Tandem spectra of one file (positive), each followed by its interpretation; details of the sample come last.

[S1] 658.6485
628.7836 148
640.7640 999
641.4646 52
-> The ion is C44H84NO2+. A better scan would help confirm this. Some main peaks are unassigned, so the spectrum may be mixed. It comes off at 65.4 min.

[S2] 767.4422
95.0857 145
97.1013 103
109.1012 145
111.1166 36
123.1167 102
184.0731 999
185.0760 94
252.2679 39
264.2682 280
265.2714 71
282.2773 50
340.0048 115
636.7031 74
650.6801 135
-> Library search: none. No formula scored well. By mass alone: 123.1167 C9H15+, 109.1012 C8H13+, 97.1013 C7H13+, 95.0857 C7H11+. It comes off at 65.1 min.

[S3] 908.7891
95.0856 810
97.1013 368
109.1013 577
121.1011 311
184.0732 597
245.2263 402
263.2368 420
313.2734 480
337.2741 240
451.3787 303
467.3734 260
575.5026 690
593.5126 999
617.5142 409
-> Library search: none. No formula scored well. By mass alone: 121.1011 C9H13+, 109.1013 C8H13+, 97.1013 C7H13+, 95.0856 C7H11+. It comes off at 65.3 min.

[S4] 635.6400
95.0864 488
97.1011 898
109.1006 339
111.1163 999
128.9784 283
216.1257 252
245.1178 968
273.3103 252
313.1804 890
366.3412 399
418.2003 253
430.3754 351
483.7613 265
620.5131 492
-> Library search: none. No formula scored well. By mass alone: 111.1163 C8H15+, 97.1011 C7H13+, 95.0864 C7H11+. It comes off at 64.9 min.

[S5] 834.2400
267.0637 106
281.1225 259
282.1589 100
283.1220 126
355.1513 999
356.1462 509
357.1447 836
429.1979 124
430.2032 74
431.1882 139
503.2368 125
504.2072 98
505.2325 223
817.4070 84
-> Likely siloxane background ion. A better scan would help confirm this. It comes off at 65.0 min.

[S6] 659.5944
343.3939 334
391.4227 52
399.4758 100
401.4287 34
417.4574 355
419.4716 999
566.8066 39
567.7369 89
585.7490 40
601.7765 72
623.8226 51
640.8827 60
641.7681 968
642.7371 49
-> The ion is C43H79O4+. A better scan would help confirm this. It comes off at 64.8 min.

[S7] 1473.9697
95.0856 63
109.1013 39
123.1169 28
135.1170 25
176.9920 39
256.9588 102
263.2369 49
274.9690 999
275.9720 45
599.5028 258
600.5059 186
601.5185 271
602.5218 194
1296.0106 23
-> Probably CL 72:7, C81H144O17P2, as [M+Na]+. It comes off at 65.2 min.

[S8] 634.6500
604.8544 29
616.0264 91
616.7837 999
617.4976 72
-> Ion formula probably C42H84NO2+. Some main peaks are unassigned, so the spectrum may be mixed. It comes off at 65.5 min.

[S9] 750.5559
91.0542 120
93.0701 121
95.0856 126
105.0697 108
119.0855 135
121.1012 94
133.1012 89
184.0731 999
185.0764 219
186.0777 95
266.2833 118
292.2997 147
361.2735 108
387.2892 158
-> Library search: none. No formula scored well. By mass alone: 133.1012 C10H13+, 121.1012 C9H13+, 119.0855 C9H11+, 105.0697 C8H9+, 95.0856 C7H11+, 93.0701 C7H9+, 91.0542 C7H7+. It comes off at 65.4 min.

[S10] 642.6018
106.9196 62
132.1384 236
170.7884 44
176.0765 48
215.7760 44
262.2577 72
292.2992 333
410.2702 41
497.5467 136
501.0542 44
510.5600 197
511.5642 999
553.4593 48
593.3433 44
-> Ion formula probably C39H80NO5+. It comes off at 65.1 min.

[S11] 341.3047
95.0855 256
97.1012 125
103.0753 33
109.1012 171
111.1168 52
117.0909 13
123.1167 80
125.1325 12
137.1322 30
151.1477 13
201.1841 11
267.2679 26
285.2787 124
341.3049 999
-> Probably MG 18:0, C21H42O4, as [M+H-H2O]+. It comes off at 65.2 min.

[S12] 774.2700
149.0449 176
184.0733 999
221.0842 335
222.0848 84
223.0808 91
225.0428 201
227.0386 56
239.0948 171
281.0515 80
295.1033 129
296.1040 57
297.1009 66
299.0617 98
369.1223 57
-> Likely siloxane background ion. It comes off at 65.2 min.

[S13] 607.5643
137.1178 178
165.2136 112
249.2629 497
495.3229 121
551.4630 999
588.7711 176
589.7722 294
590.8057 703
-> The ion is C39H75O4+. A better scan would help confirm this. It comes off at 65.1 min.

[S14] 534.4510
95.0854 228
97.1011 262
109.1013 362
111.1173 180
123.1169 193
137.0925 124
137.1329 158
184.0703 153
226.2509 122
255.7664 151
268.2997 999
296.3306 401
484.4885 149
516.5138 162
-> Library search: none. Candidate ion formulas, none certain: C33H60NO4+ (score 0.57, explains 56%). By mass alone: 137.1329 C10H17+, 123.1169 C9H15+, 111.1173 C8H15+, 109.1013 C8H13+, 97.1011 C7H13+, 95.0854 C7H11+. It comes off at 65.7 min.

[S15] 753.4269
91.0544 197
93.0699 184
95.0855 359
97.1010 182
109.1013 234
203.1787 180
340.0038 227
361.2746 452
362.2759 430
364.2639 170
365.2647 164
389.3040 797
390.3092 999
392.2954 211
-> Ion formula probably C36H65O16+. It comes off at 65.4 min.
Candidates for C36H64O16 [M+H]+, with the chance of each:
  Emmyguyacin A, CCCCCC(CCCCCCCCCCCCCCCC(=O)OC1C(O)C(CO)OC(OC2OC(CO)C(O)C(O)C2O)C1O)OC(=O)C(=O)O 39%
  not listed 61%

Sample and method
Species: Mus musculus; MERS coronavirus
MS platform: LTQ Orbitrap Velos
Time: day 7
Material: lung
Method: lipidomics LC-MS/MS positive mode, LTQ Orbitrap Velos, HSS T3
Treatment: icMERS-CoV MA1 infection, 5x10^6 pfu
Dose: 5x10^6 pfu
Strain: C57BL/6J-hDPP4
Data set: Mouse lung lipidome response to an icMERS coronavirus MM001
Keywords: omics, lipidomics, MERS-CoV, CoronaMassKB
